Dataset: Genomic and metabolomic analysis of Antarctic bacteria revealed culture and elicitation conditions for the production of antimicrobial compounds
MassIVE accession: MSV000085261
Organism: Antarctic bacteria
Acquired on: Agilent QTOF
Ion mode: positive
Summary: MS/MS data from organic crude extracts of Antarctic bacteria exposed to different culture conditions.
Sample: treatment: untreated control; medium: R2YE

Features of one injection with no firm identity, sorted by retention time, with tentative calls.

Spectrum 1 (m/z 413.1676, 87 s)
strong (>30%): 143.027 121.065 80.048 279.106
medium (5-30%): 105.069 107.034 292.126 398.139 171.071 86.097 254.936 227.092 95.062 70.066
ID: Ranked ion formulas (unconfirmed): C20H24F3N2O4+ 0.88. If right, neutral C20H23F3N2O4, [M+H]+. If C20H24F3N2O4+: fragments: 171.071 C8H9F2N2+, 107.034 C3H7O4+, 95.062 C2H8FN2O+, 86.097 C5H12N+, 80.048 C5H6N+, 70.066 C4H8N+. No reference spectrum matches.

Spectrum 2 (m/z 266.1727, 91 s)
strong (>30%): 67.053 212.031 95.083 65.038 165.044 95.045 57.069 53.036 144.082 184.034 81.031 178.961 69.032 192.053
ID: Best ion formula, uncertain: C15H24NO3+. This scan alone may not settle the call. Much of the strong signal is not assigned to this ion.

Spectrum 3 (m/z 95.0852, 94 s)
strong (>30%): 95.086 [C7H11+ precursor] 67.055 [C5H7+] 55.054 [C4H7+]
medium (5-30%): 55.016 79.051 93.071 68.055
weak (<5%): 57.061 69.949 67.935
ID: Best ion formula, uncertain: C7H11+. Estimated probability 0.89.

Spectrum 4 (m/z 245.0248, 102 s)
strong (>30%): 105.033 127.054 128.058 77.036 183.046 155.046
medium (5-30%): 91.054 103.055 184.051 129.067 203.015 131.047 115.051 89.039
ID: Neutral losses: C2H2O to 203.015. Fragments with one fitting formula: 127.054 C10H7+, 89.039 C7H5+. Formula: undetermined. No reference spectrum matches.

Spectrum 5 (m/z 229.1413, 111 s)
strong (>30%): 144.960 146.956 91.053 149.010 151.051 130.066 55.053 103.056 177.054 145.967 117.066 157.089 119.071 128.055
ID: Fragments with one fitting formula: 55.053 C4H7+. Formula: undetermined. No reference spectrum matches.

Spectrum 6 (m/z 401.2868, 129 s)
strong (>30%): 383.278 [C22H39O5+] 401.289 [C22H41O6+ precursor] 127.037 [C6H7O3+] 111.116 [C8H15+] 83.085 [C6H11+] 384.281 109.101 [C8H13+] 97.029 [C5H5O2+] 145.047 221.226 [C16H29+] 137.130 85.028 [C4H5O2+] 67.054 [C5H7+]
medium (5-30%): 239.233
ID: Best ion formula, uncertain: C22H41O6+. Estimated probability 0.57.
Structure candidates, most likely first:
  2-(2-hexadecanoyloxypropanoyloxy)propanoic acid, CCCCCCCCCCCCCCCC(=O)OC(C)C(=O)OC(C)C(=O)O as [M+H]+ (0.05)
  3-hexadecanoyloxyhexanedioic acid, CCCCCCCCCCCCCCCC(=O)OC(CCC(=O)O)CC(=O)O as [M+H]+ (0.03)
  CCCCCCCCCCCCCCCC(=O)OCC1OC(O)C(O)C(O)C1O as [M+H-H2O]+ (0.03)
  none of these (0.89)

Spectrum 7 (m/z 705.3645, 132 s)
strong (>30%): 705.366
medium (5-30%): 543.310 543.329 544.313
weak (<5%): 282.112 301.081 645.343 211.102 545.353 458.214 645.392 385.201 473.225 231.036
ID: Neutral losses: C2H4O2 to 645.343, C6H10O5 to 543.310. Formula: undetermined. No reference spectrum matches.

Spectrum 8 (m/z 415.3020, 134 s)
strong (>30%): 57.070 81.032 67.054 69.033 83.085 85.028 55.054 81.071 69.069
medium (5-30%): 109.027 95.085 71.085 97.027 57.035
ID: Ranked ion formulas (unconfirmed): C23H43O6+ 0.52. If right, neutral C23H42O6, [M+H]+. If C23H43O6+: fragment formulas: 109.027 C6H5O2+, 97.027 C5H5O2+, 95.085 C7H11+, 85.028 C4H5O2+, 83.085 C6H11+, 81.071 C6H9+, 81.032 C5H5O+, 71.085 C5H11+, 69.069 C5H9+, 69.033 C4H5O+, 67.054 C5H7+, 57.070 C4H9+, 57.035 C3H5O+, 55.054 C4H7+. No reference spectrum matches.

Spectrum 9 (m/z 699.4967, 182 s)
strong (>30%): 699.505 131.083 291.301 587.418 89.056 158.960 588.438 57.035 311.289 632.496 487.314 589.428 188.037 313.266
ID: Formula: undetermined. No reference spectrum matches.

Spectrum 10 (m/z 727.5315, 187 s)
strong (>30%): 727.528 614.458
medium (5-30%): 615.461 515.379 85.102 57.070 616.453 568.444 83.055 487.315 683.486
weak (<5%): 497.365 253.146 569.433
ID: Fragments with one fitting formula: 85.102 C6H13+, 57.070 C4H9+. Formula: undetermined. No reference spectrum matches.

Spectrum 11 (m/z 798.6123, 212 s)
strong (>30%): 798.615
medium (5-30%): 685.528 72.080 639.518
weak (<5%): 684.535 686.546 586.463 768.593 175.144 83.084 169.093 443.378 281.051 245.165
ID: Fragments with one fitting formula: 83.084 C6H11+, 72.080 C4H10N+. Formula: undetermined. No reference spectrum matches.
